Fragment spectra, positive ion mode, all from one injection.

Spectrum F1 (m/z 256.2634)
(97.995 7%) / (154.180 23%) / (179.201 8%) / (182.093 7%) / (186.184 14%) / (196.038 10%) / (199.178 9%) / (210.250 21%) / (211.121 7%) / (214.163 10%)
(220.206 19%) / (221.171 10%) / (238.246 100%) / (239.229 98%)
Tentative composition C16H34NO+. Some main peaks are unassigned, so the spectrum may be mixed. tR 35.7 min.

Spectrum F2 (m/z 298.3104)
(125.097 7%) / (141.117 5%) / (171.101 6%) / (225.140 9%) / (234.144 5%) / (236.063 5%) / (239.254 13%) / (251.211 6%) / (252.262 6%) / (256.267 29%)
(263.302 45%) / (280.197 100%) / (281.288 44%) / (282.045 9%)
Tentative composition C19H40NO+. Some main peaks are unassigned, so the spectrum may be mixed. tR 35.7 min.

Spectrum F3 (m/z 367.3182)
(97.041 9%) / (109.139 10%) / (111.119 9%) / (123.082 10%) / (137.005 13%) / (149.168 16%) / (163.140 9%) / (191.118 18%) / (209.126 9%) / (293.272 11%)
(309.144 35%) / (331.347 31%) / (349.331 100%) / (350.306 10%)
Tentative composition C21H44NaO3+. Another ion of the same compound would help confirm this. Some main peaks are unassigned, so the spectrum may be mixed. tR 35.8 min.

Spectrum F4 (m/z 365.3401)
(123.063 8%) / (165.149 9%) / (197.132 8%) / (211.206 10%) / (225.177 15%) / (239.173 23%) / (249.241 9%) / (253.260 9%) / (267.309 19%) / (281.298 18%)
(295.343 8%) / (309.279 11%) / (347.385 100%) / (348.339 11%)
Tentative composition C24H45O2+. This scan alone may not settle the call. Some main peaks are unassigned, so the spectrum may be mixed. tR 35.8 min.

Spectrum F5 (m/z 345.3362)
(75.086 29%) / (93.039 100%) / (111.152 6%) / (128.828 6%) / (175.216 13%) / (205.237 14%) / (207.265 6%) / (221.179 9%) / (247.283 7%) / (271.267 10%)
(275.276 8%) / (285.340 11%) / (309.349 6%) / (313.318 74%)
Tentative composition C21H45O3+. Some main peaks are unassigned, so the spectrum may be mixed. tR 35.9 min.

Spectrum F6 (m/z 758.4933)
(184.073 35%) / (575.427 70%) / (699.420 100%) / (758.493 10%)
A weak lead: PC 30:1;O2, C38H74NO10P, [M+Na]+. (p = 0.92). tR 35.9 min.
Peak assignments: 758.493 C38H74NNaO10P+ precursor | 699.420 C35H65NaO10P+ | 575.427 C33H60NaO6+

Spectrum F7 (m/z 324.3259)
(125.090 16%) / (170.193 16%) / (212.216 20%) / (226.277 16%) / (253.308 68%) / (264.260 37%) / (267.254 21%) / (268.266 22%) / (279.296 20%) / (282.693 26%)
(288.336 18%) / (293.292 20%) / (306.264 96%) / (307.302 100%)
Composition C21H42NO+; not identified further. This scan alone may not settle the call. tR 36.0 min.

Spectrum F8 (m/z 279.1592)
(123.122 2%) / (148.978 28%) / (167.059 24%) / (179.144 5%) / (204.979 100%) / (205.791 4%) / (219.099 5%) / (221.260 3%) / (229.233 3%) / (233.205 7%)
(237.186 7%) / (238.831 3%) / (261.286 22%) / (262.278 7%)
Composition C16H23O4+; not identified further. This scan alone may not settle the call. Some main peaks are unassigned, so the spectrum may be mixed. tR 36.1 min.

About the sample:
Organism or sample type: Homo sapiens
Acquired on: LTQ Orbitrap Velos
Study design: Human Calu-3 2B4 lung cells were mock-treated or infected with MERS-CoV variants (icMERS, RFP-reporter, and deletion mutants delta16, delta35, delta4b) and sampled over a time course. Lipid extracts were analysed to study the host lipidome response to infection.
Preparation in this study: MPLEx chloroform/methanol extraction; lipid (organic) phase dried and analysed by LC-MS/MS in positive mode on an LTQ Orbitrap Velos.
Method: lipidomics, positive mode
Treatment: MERS-CoV delta4b mutant infection
Material: Calu-3 2B4 cells
Time: 0 hours
Dataset: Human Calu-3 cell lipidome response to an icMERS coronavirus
